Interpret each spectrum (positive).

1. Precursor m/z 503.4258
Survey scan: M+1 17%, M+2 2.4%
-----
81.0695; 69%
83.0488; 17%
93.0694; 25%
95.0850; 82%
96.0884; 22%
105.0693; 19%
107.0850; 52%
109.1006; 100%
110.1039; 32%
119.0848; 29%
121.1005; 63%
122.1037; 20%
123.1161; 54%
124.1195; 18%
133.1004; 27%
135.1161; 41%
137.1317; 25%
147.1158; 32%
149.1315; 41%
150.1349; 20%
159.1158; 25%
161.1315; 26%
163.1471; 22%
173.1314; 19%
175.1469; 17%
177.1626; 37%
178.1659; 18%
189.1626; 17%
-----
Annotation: Likely formula C32H52O3 ([M+NH4]+, ion C32H56NO3+). What was isolated is the M+1 isotope of that ion. RT = 552 s Collision energy 27.

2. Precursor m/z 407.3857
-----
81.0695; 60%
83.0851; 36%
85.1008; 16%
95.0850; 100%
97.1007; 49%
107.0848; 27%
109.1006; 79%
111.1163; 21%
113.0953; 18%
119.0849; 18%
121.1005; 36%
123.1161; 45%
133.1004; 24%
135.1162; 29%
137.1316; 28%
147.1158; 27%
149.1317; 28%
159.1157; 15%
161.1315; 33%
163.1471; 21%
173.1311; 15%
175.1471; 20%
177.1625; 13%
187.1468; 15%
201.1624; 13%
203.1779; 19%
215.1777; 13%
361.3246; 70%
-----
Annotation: By mass alone: 111.1163 C8H15+, 97.1007 C7H13+, 85.1008 C6H13+, 83.0851 C6H11+. No formula scored well. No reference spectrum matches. The spectrum may be mixed. RT = 553 s Collision energy 27.

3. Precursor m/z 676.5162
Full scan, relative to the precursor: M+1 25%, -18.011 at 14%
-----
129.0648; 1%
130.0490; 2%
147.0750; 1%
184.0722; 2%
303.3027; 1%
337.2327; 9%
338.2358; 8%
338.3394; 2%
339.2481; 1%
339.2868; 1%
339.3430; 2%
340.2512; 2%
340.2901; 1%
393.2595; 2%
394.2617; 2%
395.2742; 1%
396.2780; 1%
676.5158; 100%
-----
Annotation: Ion formula probably C39H72NaO7+. What was isolated is the M+1 isotope of that ion. RT = 554 s Collision energy 27.

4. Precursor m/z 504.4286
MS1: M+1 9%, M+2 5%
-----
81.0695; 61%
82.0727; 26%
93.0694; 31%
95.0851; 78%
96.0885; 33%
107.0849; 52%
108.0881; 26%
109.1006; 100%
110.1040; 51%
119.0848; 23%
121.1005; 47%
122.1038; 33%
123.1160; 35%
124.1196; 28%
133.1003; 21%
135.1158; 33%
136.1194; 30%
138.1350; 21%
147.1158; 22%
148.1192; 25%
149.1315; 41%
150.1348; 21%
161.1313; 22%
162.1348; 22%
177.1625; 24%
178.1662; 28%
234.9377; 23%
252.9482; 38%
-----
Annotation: Ion formula probably C32H56NO3+. What was isolated is the M+2 isotope of that ion. RT = 554 s Collision energy 27.

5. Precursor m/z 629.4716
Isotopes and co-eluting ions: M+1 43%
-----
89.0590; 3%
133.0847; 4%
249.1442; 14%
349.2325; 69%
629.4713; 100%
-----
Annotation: Likely formula C37H66O6 ([M+Na]+, ion C37H66NaO6+). Another ion of the same compound would help confirm this. RT = 555 s Collision energy 27.

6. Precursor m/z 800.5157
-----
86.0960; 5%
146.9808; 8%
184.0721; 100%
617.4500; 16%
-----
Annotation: Ion formula probably C44H76NNaO8P+. The spectrum may be mixed. RT = 556 s Collision energy 27.
Peak assignments: 146.9808 C2H5NaO4P+; 86.0960 C5H12N+

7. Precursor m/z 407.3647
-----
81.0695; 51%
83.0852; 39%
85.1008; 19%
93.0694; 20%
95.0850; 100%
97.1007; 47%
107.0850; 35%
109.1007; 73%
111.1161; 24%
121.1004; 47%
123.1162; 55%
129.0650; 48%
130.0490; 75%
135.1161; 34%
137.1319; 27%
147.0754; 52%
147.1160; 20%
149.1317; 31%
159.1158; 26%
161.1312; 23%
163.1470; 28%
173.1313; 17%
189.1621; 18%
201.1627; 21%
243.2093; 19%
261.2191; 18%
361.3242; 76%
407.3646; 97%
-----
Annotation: Composition C30H47+; not identified further. A better scan would help confirm this. The spectrum may be mixed. RT = 556 s Collision energy 27.
Peak assignments: 407.3646 precursor; 243.2093 C18H27+; 201.1627 C15H21+; 189.1621 C14H21+; 173.1313 C13H17+; 163.1470 C12H19+; 161.1312 C12H17+; 159.1158 C12H15+; 149.1317 C11H17+; 147.1160 C11H15+; 137.1319 C10H17+; 135.1161 C10H15+; 123.1162 C9H15+; 121.1004 C9H13+; 111.1161 C8H15+; 109.1007 C8H13+; 107.0850 C8H11+; 97.1007 C7H13+; 95.0850 C7H11+; 93.0694 C7H9+; 85.1008 C6H13+; 83.0852 C6H11+; 81.0695 C6H9+

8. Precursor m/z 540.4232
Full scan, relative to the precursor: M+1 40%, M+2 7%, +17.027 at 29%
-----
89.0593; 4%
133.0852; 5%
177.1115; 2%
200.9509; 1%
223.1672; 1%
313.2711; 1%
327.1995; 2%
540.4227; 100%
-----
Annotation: Ion formula probably C31H58NO6+. A better scan would help confirm this. RT = 556 s Collision energy 27.
Peak assignments: 540.4227 precursor; 313.2711 C19H37O3+; 223.1672 C14H23O2+

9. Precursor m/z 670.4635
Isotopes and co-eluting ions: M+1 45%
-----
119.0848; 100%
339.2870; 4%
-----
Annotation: Ion formula probably C40H64NO7+. A better scan would help confirm this. RT = 557 s Collision energy 27.
Peak assignments: 339.2870 C21H39O3+; 119.0848 C9H11+

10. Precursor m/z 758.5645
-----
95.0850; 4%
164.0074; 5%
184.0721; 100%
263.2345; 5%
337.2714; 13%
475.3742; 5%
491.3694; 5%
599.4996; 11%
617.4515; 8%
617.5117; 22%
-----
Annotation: Ion formula probably C42H81NO8P+. The spectrum may be mixed. RT = 558 s Collision energy 27.
Peak assignments: 617.5117 C39H69O5+; 617.4515 C34H66O7P+; 599.4996 C39H67O4+; 491.3694 C30H51O5+; 475.3742 C30H51O4+; 337.2714 C21H37O3+; 263.2345 C18H31O+; 184.0721 C5H15NO4P+; 95.0850 C7H11+

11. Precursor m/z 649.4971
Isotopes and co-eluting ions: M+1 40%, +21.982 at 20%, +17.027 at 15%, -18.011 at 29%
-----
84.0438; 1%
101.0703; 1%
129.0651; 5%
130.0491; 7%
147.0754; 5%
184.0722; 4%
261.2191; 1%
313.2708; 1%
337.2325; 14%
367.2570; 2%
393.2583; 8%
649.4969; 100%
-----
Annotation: Ion formula probably C37H70NaO7+. RT = 558 s Collision energy 27.
Peak assignments: 649.4969 precursor; 393.2583 C21H38NaO5+; 313.2708 C19H37O3+; 147.0754 C8H12NaO+

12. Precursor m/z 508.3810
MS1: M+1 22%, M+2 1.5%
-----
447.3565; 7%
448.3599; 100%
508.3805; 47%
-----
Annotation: Likely formula C32H52O3 ([M+Na]+, ion C32H52NaO3+). Likely class: Prenol lipids. What was isolated is the M+1 isotope of that ion. RT = 559 s Collision energy 27.

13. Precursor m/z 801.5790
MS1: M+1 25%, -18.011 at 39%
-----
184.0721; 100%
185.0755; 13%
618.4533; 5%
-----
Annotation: Likely the lipid PC 36:3;O (C44H82NO9P, [M+H]+). What was isolated is the M+1 isotope of that ion. RT = 560 s Collision energy 27.

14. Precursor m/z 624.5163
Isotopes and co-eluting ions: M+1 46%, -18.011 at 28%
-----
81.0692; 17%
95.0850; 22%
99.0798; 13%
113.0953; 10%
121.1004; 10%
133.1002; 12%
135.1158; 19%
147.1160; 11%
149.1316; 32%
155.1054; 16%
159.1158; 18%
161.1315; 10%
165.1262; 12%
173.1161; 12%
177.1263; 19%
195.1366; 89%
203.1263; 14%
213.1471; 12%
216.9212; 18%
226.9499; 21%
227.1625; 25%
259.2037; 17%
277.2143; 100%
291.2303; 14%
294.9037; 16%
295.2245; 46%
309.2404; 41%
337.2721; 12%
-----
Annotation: Ion formula probably C37H70NO6+. RT = 560 s Collision energy 27.
Peak assignments: 337.2721 C21H37O3+; 309.2404 C19H33O3+; 295.2245 C18H31O3+; 291.2303 C19H31O2+; 277.2143 C18H29O2+; 259.2037 C18H27O+; 227.1625 C13H23O3+; 213.1471 C12H21O3+; 203.1263 C10H19O4+; 195.1366 C12H19O2+; 177.1263 C12H17O+; 173.1161 C9H17O3+; 165.1262 C11H17O+; 161.1315 C12H17+; 159.1158 C12H15+; 155.1054 C9H15O2+; 149.1316 C11H17+; 147.1160 C11H15+; 135.1158 C10H15+; 133.1002 C10H13+; 121.1004 C9H13+; 113.0953 C7H13O+; 99.0798 C6H11O+; 95.0850 C7H11+; 81.0692 C6H9+

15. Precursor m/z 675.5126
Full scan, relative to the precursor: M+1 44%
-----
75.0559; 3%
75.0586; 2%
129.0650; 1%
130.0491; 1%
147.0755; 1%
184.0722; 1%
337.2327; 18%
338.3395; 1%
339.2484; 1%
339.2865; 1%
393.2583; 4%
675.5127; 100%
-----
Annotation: Ion formula probably C39H72NaO7+. RT = 561 s Collision energy 27.
Peak assignments: 675.5127 precursor; 147.0755 C8H12NaO+

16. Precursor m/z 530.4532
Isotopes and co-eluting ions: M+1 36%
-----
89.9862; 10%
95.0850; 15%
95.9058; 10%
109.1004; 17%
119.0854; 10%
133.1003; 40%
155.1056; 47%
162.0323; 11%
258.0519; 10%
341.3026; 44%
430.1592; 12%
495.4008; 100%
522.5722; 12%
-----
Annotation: Formula candidates: C34H60NO3+ (score 0.73, explains 78%). The first would be C34H59NO3 as [M+H]+. Under C34H60NO3+: fragments: 341.3026 C21H41O3+, 155.1056 C9H15O2+, 133.1003 C10H13+, 119.0854 C9H11+, 109.1004 C8H13+, 95.0850 C7H11+. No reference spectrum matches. RT = 562 s Collision energy 27.

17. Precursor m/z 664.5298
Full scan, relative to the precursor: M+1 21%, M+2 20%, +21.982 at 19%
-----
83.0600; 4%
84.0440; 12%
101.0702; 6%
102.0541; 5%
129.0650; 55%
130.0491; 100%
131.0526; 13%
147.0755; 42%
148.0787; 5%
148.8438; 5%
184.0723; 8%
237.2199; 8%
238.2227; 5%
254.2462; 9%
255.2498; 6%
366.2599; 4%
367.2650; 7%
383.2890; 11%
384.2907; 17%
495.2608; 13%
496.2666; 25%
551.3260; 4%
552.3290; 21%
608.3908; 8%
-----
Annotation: Likely formula C39H70N2O6 ([M+H]+, ion C39H71N2O6+). What was isolated is the M+1 isotope of that ion. RT = 562 s Collision energy 27.

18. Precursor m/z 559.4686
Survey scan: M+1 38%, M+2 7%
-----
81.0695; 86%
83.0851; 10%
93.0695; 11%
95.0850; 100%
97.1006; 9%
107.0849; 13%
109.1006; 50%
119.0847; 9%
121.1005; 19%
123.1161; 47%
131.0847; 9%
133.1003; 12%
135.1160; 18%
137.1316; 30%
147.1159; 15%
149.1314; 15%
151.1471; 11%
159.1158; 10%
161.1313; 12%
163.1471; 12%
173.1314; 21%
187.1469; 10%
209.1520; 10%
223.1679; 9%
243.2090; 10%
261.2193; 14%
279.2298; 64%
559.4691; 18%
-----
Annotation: Ion formula probably C36H63O4+. RT = 563 s Collision energy 27.
Peak assignments: 559.4691 precursor; 279.2298 C18H31O2+; 261.2193 C18H29O+; 243.2090 C18H27+; 223.1679 C14H23O2+; 209.1520 C13H21O2+; 187.1469 C14H19+; 173.1314 C13H17+; 163.1471 C12H19+; 161.1313 C12H17+; 159.1158 C12H15+; 151.1471 C11H19+; 149.1314 C11H17+; 147.1159 C11H15+; 137.1316 C10H17+; 135.1160 C10H15+; 133.1003 C10H13+; 131.0847 C10H11+; 123.1161 C9H15+; 121.1005 C9H13+; 119.0847 C9H11+; 109.1006 C8H13+; 107.0849 C8H11+; 97.1006 C7H13+; 95.0850 C7H11+; 93.0695 C7H9+; 83.0851 C6H11+; 81.0695 C6H9+

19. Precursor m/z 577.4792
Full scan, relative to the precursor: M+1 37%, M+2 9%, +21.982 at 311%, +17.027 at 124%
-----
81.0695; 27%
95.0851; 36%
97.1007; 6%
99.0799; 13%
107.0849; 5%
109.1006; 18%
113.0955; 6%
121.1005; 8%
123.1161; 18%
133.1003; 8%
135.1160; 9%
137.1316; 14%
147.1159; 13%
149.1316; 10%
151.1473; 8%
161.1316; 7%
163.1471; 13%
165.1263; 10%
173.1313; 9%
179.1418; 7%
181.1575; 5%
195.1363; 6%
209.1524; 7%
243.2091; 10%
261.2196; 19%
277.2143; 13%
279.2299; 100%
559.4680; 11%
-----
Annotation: Ion formula probably C36H65O5+. RT = 564 s Collision energy 27.
Peak assignments: 559.4680 C36H63O4+ (H2O lost); 279.2299 C18H31O2+; 277.2143 C18H29O2+; 261.2196 C18H29O+; 243.2091 C18H27+; 209.1524 C13H21O2+; 195.1363 C12H19O2+; 181.1575 C12H21O+; 179.1418 C12H19O+; 173.1313 C13H17+; 165.1263 C11H17O+; 163.1471 C12H19+; 161.1316 C12H17+; 151.1473 C11H19+; 149.1316 C11H17+; 147.1159 C11H15+; 137.1316 C10H17+; 135.1160 C10H15+; 133.1003 C10H13+; 123.1161 C9H15+; 121.1005 C9H13+; 113.0955 C7H13O+; 109.1006 C8H13+; 107.0849 C8H11+; 99.0799 C6H11O+; 97.1007 C7H13+; 95.0851 C7H11+; 81.0695 C6H9+

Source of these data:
Sample origin: Helicoverpa armigera
Mass spectrometer: Thermo Fusion Tribrid Orbitrap
Material: whole larvae
Method: positive mode
Treatment: artificial diet (control)
Time: mid response (12-24 h)
Medium: artificial diet
This injection: sample source: Mid
Project: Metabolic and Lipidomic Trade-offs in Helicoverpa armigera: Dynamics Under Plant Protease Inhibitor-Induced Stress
